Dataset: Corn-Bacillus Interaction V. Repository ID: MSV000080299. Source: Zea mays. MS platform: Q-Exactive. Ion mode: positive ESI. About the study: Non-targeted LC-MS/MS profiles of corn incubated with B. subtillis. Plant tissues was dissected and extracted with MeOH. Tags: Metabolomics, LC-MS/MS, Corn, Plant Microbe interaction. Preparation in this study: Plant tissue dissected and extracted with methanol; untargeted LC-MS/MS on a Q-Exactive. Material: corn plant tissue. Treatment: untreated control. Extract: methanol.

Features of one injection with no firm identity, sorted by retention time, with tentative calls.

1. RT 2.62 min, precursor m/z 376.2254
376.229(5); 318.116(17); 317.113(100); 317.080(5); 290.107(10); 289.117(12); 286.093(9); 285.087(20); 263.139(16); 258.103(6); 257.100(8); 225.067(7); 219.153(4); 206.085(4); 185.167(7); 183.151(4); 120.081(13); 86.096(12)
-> Ion formula probably C17H34N3O4S+. This scan alone may not settle the call. Much of the strong signal is not assigned to this ion.

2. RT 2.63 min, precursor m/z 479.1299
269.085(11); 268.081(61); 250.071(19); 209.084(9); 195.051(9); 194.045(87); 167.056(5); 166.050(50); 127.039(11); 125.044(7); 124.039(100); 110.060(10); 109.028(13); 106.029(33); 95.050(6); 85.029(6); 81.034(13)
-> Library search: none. Tentative formulas, best first: C21H23N2O11+ (score 0.29, explains 93%). Small ions: 85.029 C4H5O2+, 81.034 C5H5O+.

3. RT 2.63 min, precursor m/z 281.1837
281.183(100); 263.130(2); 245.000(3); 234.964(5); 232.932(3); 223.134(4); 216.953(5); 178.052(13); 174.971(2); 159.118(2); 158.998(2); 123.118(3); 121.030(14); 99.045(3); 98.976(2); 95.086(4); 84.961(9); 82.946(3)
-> Ion formula C13H26N2NaO3+; adduct and structure open. This ion alone may not settle the call.

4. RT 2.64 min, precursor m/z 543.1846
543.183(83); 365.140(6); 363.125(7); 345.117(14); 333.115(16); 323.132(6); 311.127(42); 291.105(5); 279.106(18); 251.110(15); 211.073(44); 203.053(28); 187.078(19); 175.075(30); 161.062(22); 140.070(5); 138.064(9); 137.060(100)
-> Tentatively COc1cc(C2Oc3c(OC)cc(C=CCOC4OC(CO)C(O)C(O)C4O)cc3C2CO)ccc1O or a related isomer (C26H32O11, [M+Na]+). Likely class: 2-arylbenzofuran flavonoids. (p = 0.52).
Peaks:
  543.183 C26H32NaO11+ precursor
  363.125 C13H24NaO10+
  333.115 C12H22NaO9+
  323.132 C11H24NaO9+
  291.105 C10H20NaO8+
  211.073 C12H12NaO2+
  203.053 C6H12NaO6+
  175.075 C11H11O2+
  137.060 C8H9O2+
Structure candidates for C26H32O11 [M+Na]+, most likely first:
  COc1cc(C2Oc3c(OC)cc(C=CCOC4OC(CO)C(O)C(O)C4O)cc3C2CO)ccc1O 0.35
  Dehydrodiconiferyl alcohol 4-O-beta-D-glucopyranoside, COc1cc(C2Oc3c(OC)cc(C=CCO)cc3C2CO)ccc1OC1OC(CO)C(O)C(O)C1O 0.08
  not listed 0.57

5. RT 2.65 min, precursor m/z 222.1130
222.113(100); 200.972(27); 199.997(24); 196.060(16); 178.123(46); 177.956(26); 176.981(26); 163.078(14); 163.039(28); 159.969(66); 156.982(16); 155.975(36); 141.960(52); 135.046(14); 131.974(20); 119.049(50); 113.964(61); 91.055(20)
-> Ion formula C12H16NO3+; adduct and structure open. This scan alone may not settle the call. Much of the strong signal is not assigned to this ion.

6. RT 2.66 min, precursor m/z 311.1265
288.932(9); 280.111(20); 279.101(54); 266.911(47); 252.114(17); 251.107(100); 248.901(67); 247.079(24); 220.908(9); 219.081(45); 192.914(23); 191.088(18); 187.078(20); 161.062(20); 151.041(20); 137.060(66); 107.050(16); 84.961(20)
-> Ion formula probably C19H19O4+. This scan alone may not settle the call. (p = 0.78).
Peaks:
  280.111 C18H16O3+•
  279.101 C18H15O3+ (loss of CH4O)
  252.114 C17H16O2+•
  251.107 C17H15O2+ (loss of C2H4O2)
  219.081 C16H11O+ (loss of C3H8O3)
  137.060 C8H9O2+

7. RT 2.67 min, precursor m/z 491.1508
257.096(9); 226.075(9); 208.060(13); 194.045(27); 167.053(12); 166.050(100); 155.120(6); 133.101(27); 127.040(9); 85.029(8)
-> Ion C19H27N2O13+, likely [M+NH4]+ of C19H23NO13; structure open. (p = 0.89).
Peaks:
  208.060 C10H10NO4+
  194.045 C9H8NO4+
  166.050 C8H8NO3+
  133.101 C10H13+
  85.029 C4H5O2+
Structure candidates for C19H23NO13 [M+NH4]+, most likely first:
  COc1ccc2c(c1)OC(OC1OC(COC(=O)CC(=O)O)C(O)C(O)C1O)C(=O)N2OC (in silico) 0.15
  not listed 0.85

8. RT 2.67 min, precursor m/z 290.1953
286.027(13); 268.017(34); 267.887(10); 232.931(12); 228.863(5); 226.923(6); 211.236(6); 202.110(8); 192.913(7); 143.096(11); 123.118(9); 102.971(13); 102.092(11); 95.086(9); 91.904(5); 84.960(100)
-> Ion formula probably C14H28NO5+. This scan alone may not settle the call. Much of the strong signal is not assigned to this ion.

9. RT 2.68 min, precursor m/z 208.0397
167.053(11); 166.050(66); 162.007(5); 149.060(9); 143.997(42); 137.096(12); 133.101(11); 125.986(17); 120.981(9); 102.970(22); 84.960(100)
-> Probably not a sample metabolite as such: calcium adduct ion, CaC7H10N3O2+. This scan alone may not settle the call. (p = 0.78)

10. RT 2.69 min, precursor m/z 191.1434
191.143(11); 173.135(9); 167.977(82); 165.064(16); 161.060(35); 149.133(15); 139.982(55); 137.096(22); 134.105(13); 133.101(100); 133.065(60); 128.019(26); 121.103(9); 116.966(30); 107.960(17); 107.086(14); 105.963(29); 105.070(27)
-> Ion formula C13H19O+; adduct and structure open. Much of the strong signal is not assigned to this ion.

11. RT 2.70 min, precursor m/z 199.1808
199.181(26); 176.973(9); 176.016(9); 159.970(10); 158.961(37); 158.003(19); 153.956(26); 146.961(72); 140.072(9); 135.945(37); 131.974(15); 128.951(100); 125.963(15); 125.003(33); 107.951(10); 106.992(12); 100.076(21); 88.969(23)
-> Ion formula probably C11H23N2O+. This spectrum alone may not be enough to confirm it. Much of the strong signal is not assigned to this ion.

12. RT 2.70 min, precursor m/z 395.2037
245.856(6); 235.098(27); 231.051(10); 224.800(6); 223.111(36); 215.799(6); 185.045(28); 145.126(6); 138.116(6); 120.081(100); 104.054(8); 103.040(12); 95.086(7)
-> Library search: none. No formula scored well. Small ions: 120.081 C8H10N+, 103.040 C4H7O3+, 95.086 C7H11+.

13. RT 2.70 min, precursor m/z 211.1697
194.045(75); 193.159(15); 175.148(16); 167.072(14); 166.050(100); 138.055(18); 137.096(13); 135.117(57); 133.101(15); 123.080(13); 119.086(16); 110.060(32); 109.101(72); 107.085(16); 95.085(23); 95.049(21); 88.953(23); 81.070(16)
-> Ion C13H23O2+, likely [M+H]+ of C13H22O2; structure open. Much of the strong signal is not assigned to this ion.

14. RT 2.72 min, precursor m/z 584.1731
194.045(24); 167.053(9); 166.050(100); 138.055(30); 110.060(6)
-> Ion formula probably C24H30N3O14+. (p = 0.50).
Peaks:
  194.045 C9H8NO4+
  166.050 C8H8NO3+
  138.055 C7H8NO2+
  110.060 C6H8NO+

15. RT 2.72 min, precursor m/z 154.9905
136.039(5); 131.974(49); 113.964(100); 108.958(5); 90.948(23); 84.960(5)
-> Likely inorganic or metal-containing ion. (p = 0.80)

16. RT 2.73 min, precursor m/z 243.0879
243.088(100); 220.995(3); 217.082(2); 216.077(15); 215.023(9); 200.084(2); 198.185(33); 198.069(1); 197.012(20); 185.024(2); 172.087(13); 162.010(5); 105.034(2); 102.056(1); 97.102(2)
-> [M+H]+ of C12H10N4O2, probably lumichrome, Cc1cc2nc3[nH]c(=O)[nH]c(=O)c3nc2cc1C.

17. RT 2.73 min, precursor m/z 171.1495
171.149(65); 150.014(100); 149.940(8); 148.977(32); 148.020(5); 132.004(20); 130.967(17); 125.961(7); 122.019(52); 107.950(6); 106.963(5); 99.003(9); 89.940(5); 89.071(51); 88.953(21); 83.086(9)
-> Ion formula probably C9H19N2O+. This spectrum alone may not be enough to confirm it. Much of the strong signal is not assigned to this ion.

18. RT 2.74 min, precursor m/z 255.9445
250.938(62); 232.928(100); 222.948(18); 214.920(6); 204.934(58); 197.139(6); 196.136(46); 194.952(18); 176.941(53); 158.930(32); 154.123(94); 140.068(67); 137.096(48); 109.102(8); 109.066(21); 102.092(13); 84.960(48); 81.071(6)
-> Likely inorganic or metal-containing ion. This scan alone may not settle the call. (p = 0.78)

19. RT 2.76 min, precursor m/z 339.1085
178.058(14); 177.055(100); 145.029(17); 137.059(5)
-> Tentatively HY-N2723, COc1cc(C=CC(=O)OCC2OC(O)C(O)C(O)C2O)ccc1O or a related isomer (C16H20O9, [M+H-H2O]+). Likely class: Cinnamic acids and derivatives. (p = 0.50).
Peaks:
  177.055 C10H9O3+
  145.029 C9H5O2+
  137.059 C8H9O2+
Structure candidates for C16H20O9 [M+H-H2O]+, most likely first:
  HY-N2723, COc1cc(C=CC(=O)OCC2OC(O)C(O)C(O)C2O)ccc1O 0.19
  Feruloyl Hexoside, COc1cc(C=CC(=O)OC2OC(CO)C(O)C(O)C2O)ccc1O 0.14
  not listed 0.67

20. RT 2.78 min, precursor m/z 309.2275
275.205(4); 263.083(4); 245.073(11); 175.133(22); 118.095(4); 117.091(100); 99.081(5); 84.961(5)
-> Ion C15H33O6+, likely [M+H]+ of C15H32O6; structure open. Likely class: Organooxygen compounds. This scan alone may not settle the call. (p = 0.88).
Peaks:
  175.133 C9H19O3+
  117.091 C6H13O2+
  99.081 C6H11O+
Structure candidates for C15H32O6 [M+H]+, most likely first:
  PPG (5), CC(O)COC(C)COC(C)COC(C)COC(C)CO 0.20
  OCCCOCCCOCCCOCCCOCCCO 0.07
  CC(O)COCC(C)OC(C)COCC(C)OC(C)CO 0.03
  not listed 0.70

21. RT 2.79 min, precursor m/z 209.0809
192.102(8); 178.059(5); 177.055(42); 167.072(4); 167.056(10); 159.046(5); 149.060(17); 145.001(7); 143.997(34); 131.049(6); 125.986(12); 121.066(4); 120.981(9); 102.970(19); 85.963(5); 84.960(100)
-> Ion formula C11H13O4+; adduct and structure open. This scan alone may not settle the call. Much of the strong signal is not assigned to this ion.

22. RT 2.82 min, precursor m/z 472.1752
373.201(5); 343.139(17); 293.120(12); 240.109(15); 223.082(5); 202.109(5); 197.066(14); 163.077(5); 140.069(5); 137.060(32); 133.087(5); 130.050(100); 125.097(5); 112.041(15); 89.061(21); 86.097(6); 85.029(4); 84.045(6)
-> Ion formula probably C20H30N3O8S+. (p = 0.66).
Peaks:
  343.139 C16H23O8+
  293.120 C16H21O3S+
  240.109 C8H18NO7+
  223.082 C8H15O7+
  197.066 C6H13O7+
  137.060 C8H9O2+
  130.050 C5H8NO3+
  125.097 C8H13O+
  89.061 C4H9O2+
  86.097 C5H12N+
  85.029 C4H5O2+
  84.045 C4H6NO+

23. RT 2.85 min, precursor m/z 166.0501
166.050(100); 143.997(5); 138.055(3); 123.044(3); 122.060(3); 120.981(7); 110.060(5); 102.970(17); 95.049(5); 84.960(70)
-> Probably not a sample metabolite as such: calcium adduct ion, CaC2H12N3O3+. (p = 0.59)

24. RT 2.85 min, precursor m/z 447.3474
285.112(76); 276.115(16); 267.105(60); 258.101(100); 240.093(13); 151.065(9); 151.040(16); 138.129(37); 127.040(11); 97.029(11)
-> Ion formula probably C28H47O4+. This scan alone may not settle the call. Much of the strong signal is not assigned to this ion.

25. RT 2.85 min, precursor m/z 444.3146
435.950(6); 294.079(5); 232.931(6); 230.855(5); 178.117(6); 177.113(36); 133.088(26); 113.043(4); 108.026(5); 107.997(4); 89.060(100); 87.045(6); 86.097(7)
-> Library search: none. No formula scored well. Small ions: 89.060 C4H9O2+, 87.045 C4H7O2+, 86.097 C5H12N+.
